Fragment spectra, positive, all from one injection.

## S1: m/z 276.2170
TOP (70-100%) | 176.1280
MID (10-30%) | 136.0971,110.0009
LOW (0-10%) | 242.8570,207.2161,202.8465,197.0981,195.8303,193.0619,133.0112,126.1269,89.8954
Candidate ion formulas, none certain: C14H30NO4+ (score 0.44, explains 44%). Small ions: 136.0971 C5H14NO3+. RT = 452 s

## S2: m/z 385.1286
TOP (70-100%) | 250.0745
HIGH (30-70%) | 136.0615 [C5H6N5+ protonated adenine],134.0267 [C4H8NO2S+ from *SCCC(N)C(=O)O]
MID (10-30%) | 197.0993
LOW (0-10%) | 232.0614,190.2303,189.0689,115.1155,110.0039
Likely S-adenosylhomocysteine, Nc1ncnc2c1ncn2C1OC(CSCCC(N)C(=O)O)C(O)C1O (C14H20N6O5S, [M+H]+). Class: 5'-deoxyribonucleosides. Confidence 0.78. RT = 685 s.
Possible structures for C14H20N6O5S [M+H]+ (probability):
- S-adenosylhomocysteine, Nc1ncnc2c1ncn2C1OC(CSCCC(N)C(=O)O)C(O)C1O: 78%
- not listed: 22%

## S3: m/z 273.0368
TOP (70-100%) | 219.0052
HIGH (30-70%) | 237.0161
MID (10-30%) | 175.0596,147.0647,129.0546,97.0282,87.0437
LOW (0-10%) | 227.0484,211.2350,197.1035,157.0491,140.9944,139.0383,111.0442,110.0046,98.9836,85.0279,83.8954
Candidate ion formulas, none certain: C7H14O9P+ (score 0.52, explains 73%). Under C7H14O9P+: main product ions: 237.0161 C7H10O7P+, 219.0052 C7H8O6P+, 175.0596 C7H11O5+, 147.0647 C6H11O4+, 140.9944 C2H6O5P+, 139.0383 C7H7O3+, 129.0546 C6H9O3+, 98.9836 H4O4P+, 97.0282 C5H5O2+, 87.0437 C4H7O2+. Precursor loses 2 H2O to 237.0161, 3 H2O to 219.0052, H3PO4 to 175.0596. RT = 812 s

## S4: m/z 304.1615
TOP (70-100%) | 256.1405 [C10H18N5O3+ loss of CH4O2],175.1190 [C6H15N4O2+]
HIGH (30-70%) | 158.0924 [C6H12N3O2+]
MID (10-30%) | 270.1093,268.1411 [C11H18N5O3+ loss of 2 H2O],238.1301 [C10H16N5O2+ loss of CH6O3],210.0877 [C9H12N3O3+ loss of C2H10N2O2],197.1062,129.0658 [C5H9N2O2+],110.0047
LOW (0-10%) | 274.1492 [C10H20N5O4+ loss of CH2O],269.1244 [C11H17N4O4+ loss of H2O + NH3],241.0808,226.1210,224.1473,172.8701,108.0043,89.9901
Likely formula C11H21N5O5 ([M+H]+, ion C11H22N5O5+). Confidence 0.78. RT = 771 s

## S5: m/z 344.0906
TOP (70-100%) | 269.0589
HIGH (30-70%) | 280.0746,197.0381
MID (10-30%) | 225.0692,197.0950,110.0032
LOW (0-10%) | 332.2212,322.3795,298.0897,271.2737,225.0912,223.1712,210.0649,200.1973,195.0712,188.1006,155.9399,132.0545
Candidate ion formulas, none certain: C13H18N3O6S+ (score 0.20, explains 70%). Precursor loses CH2O2 + H2O to 280.0746, C2H5NO2 to 269.0589. RT = 618 s

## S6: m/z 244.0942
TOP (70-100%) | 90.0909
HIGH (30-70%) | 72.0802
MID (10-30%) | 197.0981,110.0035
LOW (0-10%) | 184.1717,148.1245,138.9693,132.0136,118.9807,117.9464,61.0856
Candidate ion formulas, none certain: C7H19NO6P+ (score 0.10, explains 43%). Small ions: 90.0909 C4H12NO+, 72.0802 C4H10N+. RT = 628 s

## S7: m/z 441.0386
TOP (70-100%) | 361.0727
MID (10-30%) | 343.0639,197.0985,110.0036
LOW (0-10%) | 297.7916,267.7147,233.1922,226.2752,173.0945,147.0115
Candidate ion formulas, none certain: C19H18ClO8S+ (score 0.21, explains 75%). Precursor loses HPO3 to 361.0727, H3PO4 to 343.0639. RT = 608 s

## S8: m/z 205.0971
TOP (70-100%) | 146.0600 [C9H8NO+ loss of C2H5NO]
MID (10-30%) | 197.0997,110.0026
LOW (0-10%) | 187.1938,179.2060,175.1416,144.0820,72.0475,68.9281,59.9416
Likely formula C11H12N2O2 ([M+H]+, ion C11H13N2O2+). Confidence 0.71. RT = 558 s

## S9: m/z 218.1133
TOP (70-100%) | 156.0653 [C7H10NO3+ loss of CH6N2O]
HIGH (30-70%) | 184.0604,173.0921 [C7H13N2O3+ loss of CH3NO]
MID (10-30%) | 183.0765 [C8H11N2O3+ loss of H2O + NH3]
LOW (0-10%) | 204.0919,197.0939,184.8911,184.8821,180.0823,167.9304,130.0496 [C5H8NO3+ loss of C3H8N2O],110.0022,93.9595,89.8627,87.9377,84.9118,79.9201,71.9140
Tentative composition C8H16N3O4+. This spectrum alone may not be enough to confirm it. Confidence 0.60. RT = 525 s

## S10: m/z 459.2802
TOP (70-100%) | 415.2540 [C18H39O10+ loss of C2H4O],371.2280 [C16H35O9+ loss of C4H8O2]
HIGH (30-70%) | 265.1658,221.1388 [C10H21O5+],177.1124 [C8H17O4+],133.0860 [C6H13O3+]
MID (10-30%) | 353.2178 [C16H33O8+],327.2029,309.1928,283.1753 [C12H27O7+],239.1490 [C10H23O6+],197.0951
LOW (0-10%) | 336.9143,336.8247,311.2122,219.1280,216.1586,180.0801
[M+H]+ of C20H42O11; best candidate, uncertain: decaethylene glycol, OCCOCCOCCOCCOCCOCCOCCOCCOCCOCCO. Class: Organooxygen compounds. Confidence 0.70. RT = 231 s.
Possible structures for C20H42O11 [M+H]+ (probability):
- decaethylene glycol, OCCOCCOCCOCCOCCOCCOCCOCCOCCOCCO: 70%
- not listed: 30%

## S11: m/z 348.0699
TOP (70-100%) | 136.0616 [C5H6N5+]
MID (10-30%) | 197.0977,110.0045
LOW (0-10%) | 284.1609,192.9391,175.1887
Likely formula C10H14N5O7P ([M+H]+, ion C10H15N5O7P+). Confidence 0.70. RT = 697 s.
Possible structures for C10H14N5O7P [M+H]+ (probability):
- 2'-Adenylic acid, Nc1ncnc2c1ncn2C1OC(CO)C(O)C1OP(=O)(O)O: 28%
- not listed: 72%

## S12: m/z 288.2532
TOP (70-100%) | 227.2009 [C14H27O2+ loss of C2H7NO]
HIGH (30-70%) | 106.0861 [C4H12NO2+]
MID (10-30%) | 197.0923,109.9970
LOW (0-10%) | 228.0833,168.1740,166.9623,155.2048,147.9175,123.9550,97.0055,88.0755 [C4H10NO+],75.9201
[M+H]+ of C16H33NO3; a weak lead is Lauryl diethanolamide, CCCCCCCCCCCC(=O)N(CCO)CCO or something close to it. Class: Fatty Acyls. Confidence 0.54. RT = 201 s.
Possible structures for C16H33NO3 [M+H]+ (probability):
- Lauryl diethanolamide, CCCCCCCCCCCC(=O)N(CCO)CCO: 54%
- 2-(2-hydroxyethylamino)ethyl dodecanoate, CCCCCCCCCCCC(=O)OCCNCCO: 7%
- not listed: 39%

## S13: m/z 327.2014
TOP (70-100%) | 282.1372,133.0858 [C6H13O3+]
HIGH (30-70%) | 177.1119 [C8H17O4+]
MID (10-30%) | 283.1750 [C12H27O7+ loss of C2H4O],239.1483 [C10H23O6+ loss of C4H8O2],221.1378 [C10H21O5+],109.9972,89.0593 [C4H9O2+]
LOW (0-10%) | 275.8569,257.8559,210.1903,203.1778,197.0956,120.0508
Tentative composition C14H31O8+. Class: Organooxygen compounds. Confidence 0.75. RT = 234 s

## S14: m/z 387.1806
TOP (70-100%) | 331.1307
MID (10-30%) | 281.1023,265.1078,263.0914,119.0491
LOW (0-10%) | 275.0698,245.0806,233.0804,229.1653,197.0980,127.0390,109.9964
Candidate ion formulas, none certain: C22H27O6+ (score 0.28, explains 75%). RT = 194 s

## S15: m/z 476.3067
TOP (70-100%) | 415.2535 [C18H39O10+ loss of C2H7NO],371.2274 [C16H35O9+]
HIGH (30-70%) | 441.2692 [C20H41O10+ loss of H2O + NH3],353.2173,309.1906,265.1647,221.1383 [C10H21O5+],177.1120 [C8H17O4+]
MID (10-30%) | 397.2457,327.2020 [C14H31O8+],283.1739 [C12H27O7+],133.0857 [C6H13O3+]
LOW (0-10%) | 305.8177,267.1819,239.1487 [C10H23O6+],228.0834,197.0979,175.0972
[M+NH4]+ of C20H42O11; best candidate, uncertain: decaethylene glycol, OCCOCCOCCOCCOCCOCCOCCOCCOCCOCCO. Class: Organooxygen compounds. Confidence 0.53. RT = 223 s.
Possible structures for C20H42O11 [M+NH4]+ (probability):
- decaethylene glycol, OCCOCCOCCOCCOCCOCCOCCOCCOCCOCCO: 53%
- CC(O)OCCOCCOCCOCCOCCOCCOCCOCCOCCO (in silico): 5%
- not listed: 42%

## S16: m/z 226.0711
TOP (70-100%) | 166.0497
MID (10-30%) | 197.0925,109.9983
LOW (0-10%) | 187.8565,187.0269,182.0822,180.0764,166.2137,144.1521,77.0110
Candidate ion formulas, none certain: C10H12NO5+ (score 0.52, explains 49%). The first would be C10H11NO5 as [M+H]+. Precursor loses C2H4O2 to 166.0497. RT = 328 s

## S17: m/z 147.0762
TOP (70-100%) | 147.0763 [C5H11N2O3+ (precursor)],84.0439 [C4H6NO+ loss of CH5NO2]
HIGH (30-70%) | 130.0498 [C5H8NO3+ loss of NH3],101.0707 [C4H9N2O+ loss of CH2O2]
LOW (0-10%) | 126.0825,110.0045,77.9888,55.9756,55.9679
Likely Glutamine, NC(=O)CCC(N)C(=O)O (C5H10N2O3, [M+H]+). Class: Carboxylic acids and derivatives. Confidence 0.89. RT = 760 s.
Possible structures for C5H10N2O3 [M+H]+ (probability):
- Glutamine, NC(=O)CCC(N)C(=O)O: 89%
- not listed: 11%

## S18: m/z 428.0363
TOP (70-100%) | 348.0704 [C10H15N5O7P+ loss of HPO3]
HIGH (30-70%) | 136.0616 [C5H6N5+]
MID (10-30%) | 197.1022,110.0043
LOW (0-10%) | 418.9202,347.4028,336.0493,240.1397,149.1721,116.8568,111.0388,110.0855
[M+H]+ of C10H15N5O10P2; best candidate, uncertain: Adenosine 5'-diphosphate, Nc1ncnc2c1ncn2C1OC(COP(=O)(O)OP(=O)(O)O)C(O)C1O. Class: Purine nucleotides. Confidence 0.65. RT = 757 s.
Possible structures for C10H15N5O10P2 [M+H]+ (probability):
- Adenosine 5'-diphosphate, Nc1ncnc2c1ncn2C1OC(COP(=O)(O)OP(=O)(O)O)C(O)C1O: 65%
- Adenosine 3',5'-diphosphate, Nc1ncnc2c1ncn2C1OC(COP(=O)(O)O)C(OP(=O)(O)O)C1O: 4%
- not listed: 31%

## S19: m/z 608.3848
TOP (70-100%) | 547.3318 [C24H51O13+ loss of C2H7NO],503.3063 [C22H47O12+]
HIGH (30-70%) | 397.2437,353.2166,309.1911 [C14H29O7+]
MID (10-30%) | 573.3495 [C26H53O13+ loss of H2O + NH3],529.3211 [C24H49O12+ loss of C2H9NO2],485.2964,459.2801 [C20H43O11+],441.2704,415.2526 [C18H39O10+],371.2300,327.2016 [C14H31O8+],265.1649 [C12H25O6+],221.1382 [C10H21O5+],197.0947,177.1122 [C8H17O4+]
LOW (0-10%) | 283.1755 [C12H27O7+]
[M+NH4]+ of C26H54O14; best candidate, uncertain: HO-PEG13-OH, OCCOCCOCCOCCOCCOCCOCCOCCOCCOCCOCCOCCOCCO. Confidence 0.67. RT = 221 s.
Possible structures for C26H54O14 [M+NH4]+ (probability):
- HO-PEG13-OH, OCCOCCOCCOCCOCCOCCOCCOCCOCCOCCOCCOCCOCCO: 67%
- not listed: 33%

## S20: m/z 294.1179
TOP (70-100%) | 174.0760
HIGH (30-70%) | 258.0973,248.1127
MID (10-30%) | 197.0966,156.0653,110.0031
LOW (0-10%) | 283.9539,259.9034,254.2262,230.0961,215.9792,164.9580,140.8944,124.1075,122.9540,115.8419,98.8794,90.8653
Precursor loses 2 H2O to 258.0973, CH2O2 to 248.1127. Small ions: 156.0653 C7H10NO3+. RT = 625 s

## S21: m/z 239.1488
TOP (70-100%) | 133.0858 [C6H13O3+ from *CCOCCOCCO]
HIGH (30-70%) | 89.0594 [C4H9O2+ from *CCOCCO]
MID (10-30%) | 195.1228 [C8H19O5+ loss of C2H4O],177.1124 [C8H17O4+ from *CCOCCOCCOCCO]
LOW (0-10%) | 197.0959,161.0712,151.0963 [C6H15O4+ from *OCCOCCOCCO],109.9971
Likely pentaethylene glycol, OCCOCCOCCOCCOCCO (C10H22O6, [M+H]+). Class: Organooxygen compounds. Confidence 0.87. RT = 263 s.
Possible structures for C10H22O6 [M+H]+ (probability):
- pentaethylene glycol, OCCOCCOCCOCCOCCO: 87%
- not listed: 13%

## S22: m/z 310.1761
TOP (70-100%) | 213.1234 [C10H17N2O3+ loss of C5H7NO]
MID (10-30%) | 195.1126 [C10H15N2O2+],126.0548 [C6H8NO2+]
LOW (0-10%) | 197.0971,167.1172,110.0031,95.1173
[M+H]+ of C15H23N3O4; a weak lead is Pro-Pro-Pro, O=C(O)C1CCCN1C(=O)C1CCCN1C(=O)C1CCCN1 or something close to it. Confidence 0.63. RT = 613 s.
Possible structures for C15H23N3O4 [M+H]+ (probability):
- Pro-Pro-Pro, O=C(O)C1CCCN1C(=O)C1CCCN1C(=O)C1CCCN1: 63%
- not listed: 37%

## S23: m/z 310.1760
TOP (70-100%) | 213.1234 [C10H17N2O3+ loss of C5H7NO]
MID (10-30%) | 195.1132 [C10H15N2O2+],126.0546 [C6H8NO2+]
LOW (0-10%) | 224.2791,197.0940,180.2116,167.1171,143.8443,110.0032,108.0289,98.0603 [C5H8NO+],93.0791
[M+H]+ of C15H23N3O4; a weak lead is Pro-Pro-Pro, O=C(O)C1CCCN1C(=O)C1CCCN1C(=O)C1CCCN1 or something close to it. Confidence 0.63. RT = 593 s.
Possible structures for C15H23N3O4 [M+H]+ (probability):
- Pro-Pro-Pro, O=C(O)C1CCCN1C(=O)C1CCCN1C(=O)C1CCCN1: 63%
- not listed: 37%

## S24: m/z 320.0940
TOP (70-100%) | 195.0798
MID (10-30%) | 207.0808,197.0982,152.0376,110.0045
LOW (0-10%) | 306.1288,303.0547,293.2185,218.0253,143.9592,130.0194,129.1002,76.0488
Candidate ion formulas, none certain: C16H18NO4S+ (score 0.80, explains 70%). The first would be C16H17NO4S as [M+H]+. Under C16H18NO4S+: fragments: 207.0808 C15H11O+, 195.0798 C14H11O+, 152.0376 C4H10NO3S+, 110.0045 C5H4NS+. RT = 707 s

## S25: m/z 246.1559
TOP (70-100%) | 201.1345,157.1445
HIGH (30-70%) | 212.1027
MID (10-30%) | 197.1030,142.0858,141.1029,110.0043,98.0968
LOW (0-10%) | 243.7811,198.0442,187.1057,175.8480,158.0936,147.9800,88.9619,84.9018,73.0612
Precursor loses CH3NO to 201.1345. RT = 777 s

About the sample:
Sample origin: Schizosaccharomyces pombe
MS platform: LTQ Orbitrap Classic (Thermo Scientific)
Preparation in this study: Cell extracts analysed by HILIC (ZIC-pHILIC 150x2.1 mm, 5 um) on an LTQ Orbitrap with electrospray, positive mode, m/z 100-1000.
Material: cell extract
Dataset: MetaboLights MTBLS316 - GNPS Specific biomarkers for stochastic division patterns and starvation-induced quiescence under limited glucose levels in fission yeast
Tags: Schizosaccharomyces pombe
